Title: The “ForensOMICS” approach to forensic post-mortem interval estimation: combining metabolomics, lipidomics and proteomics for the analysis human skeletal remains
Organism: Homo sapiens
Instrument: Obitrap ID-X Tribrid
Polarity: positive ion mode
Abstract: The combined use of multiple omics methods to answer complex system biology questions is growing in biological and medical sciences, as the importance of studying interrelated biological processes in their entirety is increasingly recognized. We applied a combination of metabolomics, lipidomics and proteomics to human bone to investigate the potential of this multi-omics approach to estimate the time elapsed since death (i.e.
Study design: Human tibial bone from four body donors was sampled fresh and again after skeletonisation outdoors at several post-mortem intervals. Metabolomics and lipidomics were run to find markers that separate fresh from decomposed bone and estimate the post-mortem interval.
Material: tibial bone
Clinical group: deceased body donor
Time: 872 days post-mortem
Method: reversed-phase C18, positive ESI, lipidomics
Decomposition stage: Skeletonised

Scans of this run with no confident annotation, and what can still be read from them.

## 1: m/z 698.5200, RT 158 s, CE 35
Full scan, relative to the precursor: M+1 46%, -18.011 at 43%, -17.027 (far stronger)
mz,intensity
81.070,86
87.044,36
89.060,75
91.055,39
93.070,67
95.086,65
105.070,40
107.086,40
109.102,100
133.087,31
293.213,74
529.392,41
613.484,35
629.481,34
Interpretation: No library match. No confident formula. By mass alone: 109.102 C8H13+, 107.086 C8H11+, 105.070 C8H9+, 95.086 C7H11+, 93.070 C7H9+, 91.055 C7H7+, 89.060 C4H9O2+, 87.044 C4H7O2+, 81.070 C6H9+. Commonly read as 91.055 (benzyl or tropylium), 89.060 (polyethylene glycol unit), though other structures fit.

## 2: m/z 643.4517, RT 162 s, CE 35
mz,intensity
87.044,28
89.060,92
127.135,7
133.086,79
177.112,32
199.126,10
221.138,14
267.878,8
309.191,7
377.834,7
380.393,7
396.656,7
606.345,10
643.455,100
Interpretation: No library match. Formula candidates: C34H63N2O9+, score 0.42. By mass alone: 89.060 C4H9O2+, 87.044 C4H7O2+. Commonly read as 89.060 (polyethylene glycol unit), though other structures fit. The spectrum may be mixed.

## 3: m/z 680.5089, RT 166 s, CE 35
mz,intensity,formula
81.070,38,C6H9+
87.044,55,C4H7O2+
89.060,100,
133.086,79,
277.216,33,C18H29O2+
293.210,69,C18H29O3+
383.141,44,
439.203,46,
495.266,94,
551.327,46,
607.391,50,
611.467,44,
645.471,96,C39H65O7+ (loss of H2O + NH3)
663.454,72,
Interpretation: Best ion formula, uncertain: C39H70NO8+. The spectrum may be mixed.

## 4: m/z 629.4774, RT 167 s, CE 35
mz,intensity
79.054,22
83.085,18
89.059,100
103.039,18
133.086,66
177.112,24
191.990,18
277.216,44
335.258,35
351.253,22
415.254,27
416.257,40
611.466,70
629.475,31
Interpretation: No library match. No confident formula. Losses from the precursor: H2O to 611.466. By mass alone: 103.039 C4H7O3+, 89.059 C4H9O2+, 83.085 C6H11+, 79.054 C6H7+. Commonly read as 89.059 (polyethylene glycol unit), though other structures fit.

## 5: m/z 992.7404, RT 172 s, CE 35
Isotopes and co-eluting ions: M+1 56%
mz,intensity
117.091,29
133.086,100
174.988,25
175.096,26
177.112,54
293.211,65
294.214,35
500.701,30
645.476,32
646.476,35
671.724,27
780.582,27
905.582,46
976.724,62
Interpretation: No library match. No confident formula. By mass alone: 117.091 C6H13O2+.

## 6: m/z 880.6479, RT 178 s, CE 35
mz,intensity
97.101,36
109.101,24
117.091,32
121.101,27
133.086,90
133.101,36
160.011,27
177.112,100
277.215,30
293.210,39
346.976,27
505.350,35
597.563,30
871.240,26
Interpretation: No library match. No confident formula. By mass alone: 117.091 C6H13O2+, 109.101 C8H13+, 97.101 C7H13+. The spectrum may be mixed.

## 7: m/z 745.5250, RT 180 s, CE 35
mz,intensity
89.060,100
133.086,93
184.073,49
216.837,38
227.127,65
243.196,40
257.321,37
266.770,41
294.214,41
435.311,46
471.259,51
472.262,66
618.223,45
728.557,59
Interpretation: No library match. No confident formula. By mass alone: 89.060 C4H9O2+. Commonly read as 89.060 (polyethylene glycol unit), though other structures fit.

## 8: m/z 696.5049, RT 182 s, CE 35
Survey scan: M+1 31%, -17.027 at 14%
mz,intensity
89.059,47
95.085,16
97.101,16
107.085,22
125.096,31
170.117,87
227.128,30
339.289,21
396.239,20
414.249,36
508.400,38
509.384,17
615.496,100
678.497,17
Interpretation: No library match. Formula candidates: C39H70NO9+, score 0.88. If right, neutral C39H69NO9, [M+H]+. Under C39H70NO9+: main product ions: 509.384 C30H53O6+, 508.400 C30H54NO5+, 414.249 C21H36NO7+, 396.239 C21H34NO6+, 339.289 C21H39O3+, 227.128 C12H19O4+, 170.117 C9H16NO2+, 125.096 C8H13O+, 107.085 C8H11+, 97.101 C7H13+, 95.085 C7H11+.

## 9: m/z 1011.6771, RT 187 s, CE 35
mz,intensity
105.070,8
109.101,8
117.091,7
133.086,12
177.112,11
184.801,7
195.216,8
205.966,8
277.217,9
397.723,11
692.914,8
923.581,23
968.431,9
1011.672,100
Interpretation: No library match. No confident formula. By mass alone: 117.091 C6H13O2+, 109.101 C8H13+, 105.070 C8H9+. The spectrum may be mixed.

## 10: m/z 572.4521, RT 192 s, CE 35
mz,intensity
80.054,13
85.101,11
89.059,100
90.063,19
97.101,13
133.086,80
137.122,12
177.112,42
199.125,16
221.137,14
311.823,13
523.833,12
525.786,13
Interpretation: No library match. Formula candidates: C32H62NO7+, score 0.79. Under C32H62NO7+: fragment formulas: 97.101 C7H13+, 85.101 C6H13+. The spectrum may be mixed.

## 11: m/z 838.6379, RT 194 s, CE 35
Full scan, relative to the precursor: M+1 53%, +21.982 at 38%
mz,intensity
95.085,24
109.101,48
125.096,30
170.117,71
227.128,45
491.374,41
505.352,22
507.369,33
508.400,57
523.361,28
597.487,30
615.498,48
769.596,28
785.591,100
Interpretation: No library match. No confident formula. By mass alone: 170.117 C9H16NO2+, 125.096 C8H13O+, 109.101 C8H13+, 95.085 C7H11+.

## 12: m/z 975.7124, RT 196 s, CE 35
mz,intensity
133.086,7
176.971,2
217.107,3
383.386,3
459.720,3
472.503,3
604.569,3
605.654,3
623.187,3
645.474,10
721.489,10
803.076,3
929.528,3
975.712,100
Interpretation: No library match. No confident formula.

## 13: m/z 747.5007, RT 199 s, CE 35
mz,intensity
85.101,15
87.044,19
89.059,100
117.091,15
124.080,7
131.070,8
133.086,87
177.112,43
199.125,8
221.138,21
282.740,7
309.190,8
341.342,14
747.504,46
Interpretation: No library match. No confident formula. By mass alone: 131.070 C6H11O3+, 117.091 C6H13O2+, 89.059 C4H9O2+, 87.044 C4H7O2+, 85.101 C6H13+. Commonly read as 89.059 (polyethylene glycol unit), though other structures fit. The spectrum may be mixed.

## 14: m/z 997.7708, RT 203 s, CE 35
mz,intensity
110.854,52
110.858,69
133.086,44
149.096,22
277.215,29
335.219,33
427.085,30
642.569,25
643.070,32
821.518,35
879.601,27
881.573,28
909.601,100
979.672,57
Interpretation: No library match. No confident formula. By mass alone: 149.096 C10H13O+.

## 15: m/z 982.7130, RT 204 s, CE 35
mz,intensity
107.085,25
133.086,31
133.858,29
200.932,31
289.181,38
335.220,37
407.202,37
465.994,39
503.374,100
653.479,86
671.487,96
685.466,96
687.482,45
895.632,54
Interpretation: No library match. No confident formula. By mass alone: 107.085 C8H11+.

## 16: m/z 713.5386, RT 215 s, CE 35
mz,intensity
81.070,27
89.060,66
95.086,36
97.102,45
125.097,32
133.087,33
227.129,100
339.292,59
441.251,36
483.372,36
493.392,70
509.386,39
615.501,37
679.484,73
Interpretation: Best ion formula, uncertain: C40H74NO9+. What was isolated is the M+1 isotope of that ion. The spectrum may be mixed.

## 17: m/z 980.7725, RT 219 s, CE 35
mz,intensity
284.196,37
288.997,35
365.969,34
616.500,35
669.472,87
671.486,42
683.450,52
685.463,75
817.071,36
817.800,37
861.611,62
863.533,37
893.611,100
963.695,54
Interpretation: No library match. No confident formula.

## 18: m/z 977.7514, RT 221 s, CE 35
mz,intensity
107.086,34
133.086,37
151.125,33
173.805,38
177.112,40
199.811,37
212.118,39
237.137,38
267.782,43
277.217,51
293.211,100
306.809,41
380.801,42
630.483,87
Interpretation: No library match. No confident formula. By mass alone: 107.086 C8H11+.

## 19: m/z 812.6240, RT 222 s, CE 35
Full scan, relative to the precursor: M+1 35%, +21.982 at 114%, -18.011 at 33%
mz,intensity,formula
95.085,30,C7H11+
109.101,40,C8H13+
121.101,27,
137.096,26,C9H13O+
227.127,63,C12H19O4+
277.216,52,C18H29O2+
313.273,31,C19H37O3+
467.372,59,C28H51O5+
481.351,29,C28H49O6+
483.367,48,C28H51O6+
503.337,38,
521.347,100,
589.481,80,C37H65O5+
759.576,47,C46H79O8+ (loss of 2 H2O + NH3)
Interpretation: Best ion formula, uncertain: C46H86NO10+.

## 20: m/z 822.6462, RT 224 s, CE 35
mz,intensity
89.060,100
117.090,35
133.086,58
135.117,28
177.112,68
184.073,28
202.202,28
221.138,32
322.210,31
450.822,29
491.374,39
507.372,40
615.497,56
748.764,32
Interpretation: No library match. No confident formula. By mass alone: 89.060 C4H9O2+. Commonly read as 89.060 (polyethylene glycol unit), though other structures fit. The spectrum may be mixed.

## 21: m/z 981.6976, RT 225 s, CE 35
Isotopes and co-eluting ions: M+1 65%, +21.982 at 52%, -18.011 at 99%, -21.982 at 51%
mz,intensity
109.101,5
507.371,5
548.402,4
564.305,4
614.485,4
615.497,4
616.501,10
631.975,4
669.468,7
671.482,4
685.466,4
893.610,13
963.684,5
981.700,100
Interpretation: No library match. No confident formula. Losses from the precursor: H2O to 963.684. By mass alone: 109.101 C8H13+.

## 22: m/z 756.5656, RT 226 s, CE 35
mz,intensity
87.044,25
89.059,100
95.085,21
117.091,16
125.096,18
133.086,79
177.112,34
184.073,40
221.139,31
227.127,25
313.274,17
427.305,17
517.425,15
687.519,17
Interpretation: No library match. No confident formula. By mass alone: 125.096 C8H13O+, 117.091 C6H13O2+, 95.085 C7H11+, 89.059 C4H9O2+, 87.044 C4H7O2+. Commonly read as 89.059 (polyethylene glycol unit), though other structures fit. The spectrum may be mixed.

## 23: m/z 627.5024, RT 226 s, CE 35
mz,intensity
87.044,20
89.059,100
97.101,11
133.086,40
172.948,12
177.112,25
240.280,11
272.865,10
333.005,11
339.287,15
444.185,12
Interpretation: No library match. No confident formula. By mass alone: 97.101 C7H13+, 89.059 C4H9O2+, 87.044 C4H7O2+. Commonly read as 89.059 (polyethylene glycol unit), though other structures fit.

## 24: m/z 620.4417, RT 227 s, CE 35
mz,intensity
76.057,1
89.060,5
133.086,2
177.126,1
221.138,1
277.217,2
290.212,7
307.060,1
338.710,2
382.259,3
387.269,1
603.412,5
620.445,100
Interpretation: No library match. No confident formula. By mass alone: 89.060 C4H9O2+. Commonly read as 89.060 (polyethylene glycol unit), though other structures fit.

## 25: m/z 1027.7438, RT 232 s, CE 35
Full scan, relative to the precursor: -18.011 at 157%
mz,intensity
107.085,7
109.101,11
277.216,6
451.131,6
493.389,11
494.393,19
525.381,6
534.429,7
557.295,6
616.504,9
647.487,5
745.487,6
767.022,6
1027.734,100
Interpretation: Best ion formula, uncertain: C57H105NO12P+. What was isolated is the M+1 isotope of that ion.

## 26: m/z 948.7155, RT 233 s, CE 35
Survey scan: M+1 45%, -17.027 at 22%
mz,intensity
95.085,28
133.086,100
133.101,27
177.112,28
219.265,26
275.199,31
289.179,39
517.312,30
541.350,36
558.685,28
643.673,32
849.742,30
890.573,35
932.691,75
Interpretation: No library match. No confident formula. By mass alone: 95.085 C7H11+.

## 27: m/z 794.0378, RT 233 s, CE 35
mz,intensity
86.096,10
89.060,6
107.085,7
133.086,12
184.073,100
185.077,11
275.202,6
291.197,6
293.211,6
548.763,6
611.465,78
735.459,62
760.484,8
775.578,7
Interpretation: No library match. No confident formula. By mass alone: 107.085 C8H11+, 89.060 C4H9O2+, 86.096 C5H12N+.

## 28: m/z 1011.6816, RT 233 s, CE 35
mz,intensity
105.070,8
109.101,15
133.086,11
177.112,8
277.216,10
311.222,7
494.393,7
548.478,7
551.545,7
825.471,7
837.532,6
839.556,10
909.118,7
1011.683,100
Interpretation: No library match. No confident formula. By mass alone: 109.101 C8H13+, 105.070 C8H9+.

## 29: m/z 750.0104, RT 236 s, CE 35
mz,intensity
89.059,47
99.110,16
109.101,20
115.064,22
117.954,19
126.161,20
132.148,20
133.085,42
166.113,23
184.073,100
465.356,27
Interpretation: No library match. No confident formula. By mass alone: 109.101 C8H13+, 89.059 C4H9O2+. Commonly read as 89.059 (polyethylene glycol unit), though other structures fit.
